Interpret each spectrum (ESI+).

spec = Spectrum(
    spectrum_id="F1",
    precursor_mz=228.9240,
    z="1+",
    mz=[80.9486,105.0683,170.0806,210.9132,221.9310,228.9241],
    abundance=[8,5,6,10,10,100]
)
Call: Likely inorganic or metal-containing ion. Confidence 0.65. Observed at 45 s.

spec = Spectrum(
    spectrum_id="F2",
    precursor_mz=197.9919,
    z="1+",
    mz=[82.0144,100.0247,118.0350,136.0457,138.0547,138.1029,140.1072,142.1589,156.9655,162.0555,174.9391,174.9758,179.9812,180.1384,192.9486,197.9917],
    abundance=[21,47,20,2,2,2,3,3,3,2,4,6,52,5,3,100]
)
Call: Precursor loses H2O to 179.9812, SO3 to 118.0350. No formula scored well. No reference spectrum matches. Observed at 48 s.

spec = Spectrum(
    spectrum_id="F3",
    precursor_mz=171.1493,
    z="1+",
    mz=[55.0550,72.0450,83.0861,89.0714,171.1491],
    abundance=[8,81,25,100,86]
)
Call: Ion C9H19N2O+, likely [M+H]+ of C9H18N2O; structure open. Confidence 0.90. Observed at 46 s.
Chance of each structure for C9H18N2O [M+H]+: 14% 3-Cyclohexyl-1,1-dimethylurea, CN(C)C(=O)NC1CCCCC1; 86% something else
Peak formulas, by exact mass: m/z 171.1491 C9H19N2O+ precursor; m/z 89.0714 C3H9N2O+ (loss of C6H10); m/z 83.0861 C6H11+ (loss of C3H8N2O); m/z 72.0450 C3H6NO+ (loss of C6H13N); m/z 55.0550 C4H7+

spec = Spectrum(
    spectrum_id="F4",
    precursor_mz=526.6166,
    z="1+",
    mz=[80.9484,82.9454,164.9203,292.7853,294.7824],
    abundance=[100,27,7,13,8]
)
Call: Likely inorganic or metal-containing ion. Confidence 0.80. Observed at 44 s.

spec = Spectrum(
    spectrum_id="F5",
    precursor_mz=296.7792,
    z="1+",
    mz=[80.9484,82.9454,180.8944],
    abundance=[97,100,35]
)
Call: Likely inorganic or metal-containing ion. Confidence 0.80. Observed at 43 s.

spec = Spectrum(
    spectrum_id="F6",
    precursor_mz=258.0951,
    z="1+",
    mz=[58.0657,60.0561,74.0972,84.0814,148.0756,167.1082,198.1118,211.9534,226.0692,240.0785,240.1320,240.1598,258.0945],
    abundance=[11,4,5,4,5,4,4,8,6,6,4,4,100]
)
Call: Ion formula C9H17NNaO6+; adduct and structure open. Another ion of the same compound would help confirm this. Observed at 50 s.

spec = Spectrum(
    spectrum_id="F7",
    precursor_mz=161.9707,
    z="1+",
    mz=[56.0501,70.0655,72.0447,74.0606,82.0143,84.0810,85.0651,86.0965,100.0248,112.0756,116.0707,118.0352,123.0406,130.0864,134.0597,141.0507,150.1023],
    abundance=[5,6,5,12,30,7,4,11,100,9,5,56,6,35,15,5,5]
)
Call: Precursor loses SO3 to 82.0143. No formula scored well. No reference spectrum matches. Observed at 48 s.

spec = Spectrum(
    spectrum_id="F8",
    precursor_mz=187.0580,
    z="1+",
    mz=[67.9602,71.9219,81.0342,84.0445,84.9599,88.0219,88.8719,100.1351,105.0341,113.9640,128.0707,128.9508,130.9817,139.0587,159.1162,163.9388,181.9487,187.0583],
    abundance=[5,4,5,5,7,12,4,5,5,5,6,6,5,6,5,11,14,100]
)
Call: Ion formula probably C6H12NaO5+. The call may need more than this one scan. Observed at 50 s.

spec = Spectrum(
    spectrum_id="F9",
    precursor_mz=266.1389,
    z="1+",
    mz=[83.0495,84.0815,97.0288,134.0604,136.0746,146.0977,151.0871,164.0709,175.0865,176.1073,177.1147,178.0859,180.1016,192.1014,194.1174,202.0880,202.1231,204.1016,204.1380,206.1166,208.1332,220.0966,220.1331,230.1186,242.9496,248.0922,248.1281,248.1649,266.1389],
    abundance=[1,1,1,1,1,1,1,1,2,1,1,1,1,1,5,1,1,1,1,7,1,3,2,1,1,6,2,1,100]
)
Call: Ion formula C14H20NO4+; adduct and structure open. Confidence 0.96. Observed at 50 s.
Peak formulas, by exact mass: m/z 266.1389 C14H20NO4+ precursor; m/z 248.1281 C14H18NO3+ (loss of H2O); m/z 230.1186 C14H16NO2+ (loss of 2 H2O); m/z 220.1331 C13H18NO2+ (loss of CH2O2); m/z 220.0966 C12H14NO3+ (loss of C2H6O); m/z 208.1332 C12H18NO2+ (loss of C2H2O2); m/z 204.1380 C13H18NO+ (loss of CH2O3); m/z 204.1016 C12H14NO2+ (loss of C2H6O2); m/z 202.1231 C13H16NO+ (loss of CH2O2 + H2O); m/z 194.1174 C11H16NO2+ (loss of C3H4O2); m/z 180.1016 C10H14NO2+ (loss of C4H6O2); m/z 178.0859 C10H12NO2+ (loss of C4H8O2); m/z 176.1073 C11H14NO+ (loss of C3H6O3); m/z 164.0709 C9H10NO2+; m/z 146.0977 C10H12N+; m/z 134.0604 C8H8NO+; m/z 97.0288 C5H5O2+; m/z 84.0815 C5H10N+; m/z 83.0495 C5H7O+

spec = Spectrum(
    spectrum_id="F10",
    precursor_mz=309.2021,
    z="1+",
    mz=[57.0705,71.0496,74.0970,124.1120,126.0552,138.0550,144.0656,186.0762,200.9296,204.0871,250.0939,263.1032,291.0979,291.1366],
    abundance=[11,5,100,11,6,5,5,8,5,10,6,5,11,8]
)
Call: By mass alone: 74.0970 C4H12N+. Candidate ion formulas, none certain: C13H29N2O6+, score 0.32. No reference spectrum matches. Observed at 48 s.

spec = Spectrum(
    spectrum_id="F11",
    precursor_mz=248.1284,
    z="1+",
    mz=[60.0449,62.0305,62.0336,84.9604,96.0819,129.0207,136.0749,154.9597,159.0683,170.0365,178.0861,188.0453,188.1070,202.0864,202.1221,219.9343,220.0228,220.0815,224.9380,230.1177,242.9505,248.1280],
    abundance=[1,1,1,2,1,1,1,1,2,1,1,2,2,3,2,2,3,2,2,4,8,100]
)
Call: Ion formula probably C14H18NO3+. This scan alone may not settle the call. Observed at 50 s.

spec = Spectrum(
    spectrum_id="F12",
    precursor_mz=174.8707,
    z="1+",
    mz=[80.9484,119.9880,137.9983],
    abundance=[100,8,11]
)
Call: Likely inorganic or metal-containing ion. Confidence 0.80. Observed at 44 s.

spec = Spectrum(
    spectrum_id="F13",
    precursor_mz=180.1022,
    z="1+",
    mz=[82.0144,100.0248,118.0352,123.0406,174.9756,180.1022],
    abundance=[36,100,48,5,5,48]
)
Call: Ion formula C10H14NO2+; adduct and structure open. This scan alone may not settle the call. Some main peaks are unassigned, so the spectrum may be mixed. Observed at 49 s.

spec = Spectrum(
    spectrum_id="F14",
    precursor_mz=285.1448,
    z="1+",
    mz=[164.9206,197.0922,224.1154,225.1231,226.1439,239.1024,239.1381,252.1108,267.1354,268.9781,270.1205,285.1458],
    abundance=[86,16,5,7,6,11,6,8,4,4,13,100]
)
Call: Ion formula probably C13H21N2O5+. Observed at 49 s.

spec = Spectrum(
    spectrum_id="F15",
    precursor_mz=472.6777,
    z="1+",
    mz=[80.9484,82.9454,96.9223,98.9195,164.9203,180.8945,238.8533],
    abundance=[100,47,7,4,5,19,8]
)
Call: Likely inorganic or metal-containing ion. Confidence 0.80. Observed at 43 s.

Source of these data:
Source given for the study: environmental samples
Mass spectrometer: Q Exactive HF
Preparation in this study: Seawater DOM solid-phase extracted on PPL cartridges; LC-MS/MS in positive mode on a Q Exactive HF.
Sample: material: seawater dissolved organic matter; setting: ocean cast 67; method: LC-MS/MS positive mode, Q Exactive HF; extract: PPL solid-phase extraction
Dataset: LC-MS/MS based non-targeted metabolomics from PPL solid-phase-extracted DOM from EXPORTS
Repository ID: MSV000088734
